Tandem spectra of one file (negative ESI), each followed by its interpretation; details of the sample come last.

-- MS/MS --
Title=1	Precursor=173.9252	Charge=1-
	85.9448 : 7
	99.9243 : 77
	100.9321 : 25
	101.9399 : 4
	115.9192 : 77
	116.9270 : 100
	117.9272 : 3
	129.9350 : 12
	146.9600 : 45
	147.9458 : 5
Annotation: Reads as inorganic or metal-containing ion. Observed at 0.6 min. Collision energy 21.5.

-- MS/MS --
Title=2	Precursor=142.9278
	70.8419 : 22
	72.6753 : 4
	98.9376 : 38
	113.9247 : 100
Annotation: Reads as inorganic or metal-containing ion. A better scan would help confirm this. Observed at 0.6 min. Collision energy 21.5.

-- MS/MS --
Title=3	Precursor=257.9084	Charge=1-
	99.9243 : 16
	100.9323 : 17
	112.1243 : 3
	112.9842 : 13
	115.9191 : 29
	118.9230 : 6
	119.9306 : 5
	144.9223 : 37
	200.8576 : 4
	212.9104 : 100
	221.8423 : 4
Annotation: Reads as inorganic or metal-containing ion. Observed at 0.6 min. Collision energy 21.5.

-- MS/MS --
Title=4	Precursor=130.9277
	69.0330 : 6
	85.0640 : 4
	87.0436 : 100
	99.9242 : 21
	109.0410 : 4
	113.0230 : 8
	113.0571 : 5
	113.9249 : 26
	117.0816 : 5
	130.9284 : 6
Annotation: Reads as inorganic or metal-containing ion. A better scan would help confirm this. Observed at 0.6 min. Collision energy 21.5.

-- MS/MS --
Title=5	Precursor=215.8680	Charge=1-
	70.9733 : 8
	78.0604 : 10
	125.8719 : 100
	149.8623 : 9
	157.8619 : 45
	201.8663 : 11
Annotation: Reads as inorganic or metal-containing ion. Observed at 0.6 min. Collision energy 21.5.

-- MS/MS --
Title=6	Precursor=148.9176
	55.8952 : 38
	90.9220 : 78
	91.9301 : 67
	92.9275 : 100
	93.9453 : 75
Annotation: Reads as inorganic or metal-containing ion. Observed at 0.6 min. Collision energy 21.5.

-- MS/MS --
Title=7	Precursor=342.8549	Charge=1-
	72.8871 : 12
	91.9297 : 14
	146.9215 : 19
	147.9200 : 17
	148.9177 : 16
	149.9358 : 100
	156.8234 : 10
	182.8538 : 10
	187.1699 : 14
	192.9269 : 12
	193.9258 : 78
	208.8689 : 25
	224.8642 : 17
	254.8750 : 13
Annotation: Reads as inorganic or metal-containing ion. Observed at 0.7 min. Collision energy 21.5.

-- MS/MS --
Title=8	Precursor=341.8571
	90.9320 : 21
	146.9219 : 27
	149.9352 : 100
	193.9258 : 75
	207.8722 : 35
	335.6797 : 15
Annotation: Reads as inorganic or metal-containing ion. Observed at 0.7 min. Collision energy 21.5.

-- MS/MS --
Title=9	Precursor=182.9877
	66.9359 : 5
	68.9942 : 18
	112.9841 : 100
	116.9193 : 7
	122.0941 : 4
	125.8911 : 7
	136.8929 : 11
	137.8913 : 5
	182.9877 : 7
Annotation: Reads as inorganic or metal-containing ion. Observed at 0.7 min. Collision energy 21.5.

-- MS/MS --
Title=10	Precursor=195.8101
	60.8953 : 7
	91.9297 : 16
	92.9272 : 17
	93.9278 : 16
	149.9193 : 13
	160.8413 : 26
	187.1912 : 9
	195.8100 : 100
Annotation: Reads as inorganic or metal-containing ion. Observed at 0.7 min. Collision energy 21.5.

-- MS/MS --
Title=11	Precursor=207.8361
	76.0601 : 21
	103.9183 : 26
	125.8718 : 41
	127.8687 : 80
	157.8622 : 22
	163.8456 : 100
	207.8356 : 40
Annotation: Reads as inorganic or metal-containing ion. Observed at 0.7 min. Collision energy 21.5.

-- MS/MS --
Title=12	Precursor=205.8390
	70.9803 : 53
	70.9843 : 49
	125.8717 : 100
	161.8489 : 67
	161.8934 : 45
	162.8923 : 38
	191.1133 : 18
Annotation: Reads as inorganic or metal-containing ion. Observed at 0.7 min. Collision energy 21.5.

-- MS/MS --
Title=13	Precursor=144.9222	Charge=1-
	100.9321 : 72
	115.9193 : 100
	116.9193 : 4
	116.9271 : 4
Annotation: Reads as inorganic or metal-containing ion. Observed at 0.7 min. Collision energy 21.5.

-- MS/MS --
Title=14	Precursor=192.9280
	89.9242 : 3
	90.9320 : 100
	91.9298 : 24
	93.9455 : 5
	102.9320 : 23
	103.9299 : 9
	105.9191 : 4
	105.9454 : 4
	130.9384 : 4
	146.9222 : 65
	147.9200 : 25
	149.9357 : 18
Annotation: Reads as inorganic or metal-containing ion. Observed at 0.7 min. Collision energy 21.5.

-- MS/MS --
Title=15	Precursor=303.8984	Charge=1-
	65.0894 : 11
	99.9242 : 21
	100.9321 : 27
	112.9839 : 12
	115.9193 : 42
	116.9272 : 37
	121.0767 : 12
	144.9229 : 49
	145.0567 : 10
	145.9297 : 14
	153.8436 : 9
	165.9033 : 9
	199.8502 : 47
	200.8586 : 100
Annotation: Reads as inorganic or metal-containing ion. Observed at 0.7 min. Collision energy 21.5.

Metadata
Sample origin: Solanum lycopersicum
Acquired on: Thermo Q Exactive Plus Orbitrap
Method: C30 reversed phase, negative mode
Material: roots
Strain: Moneymaker
Extract: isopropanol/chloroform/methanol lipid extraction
Treatment: hypoxia (48 h waterlogging)
Sample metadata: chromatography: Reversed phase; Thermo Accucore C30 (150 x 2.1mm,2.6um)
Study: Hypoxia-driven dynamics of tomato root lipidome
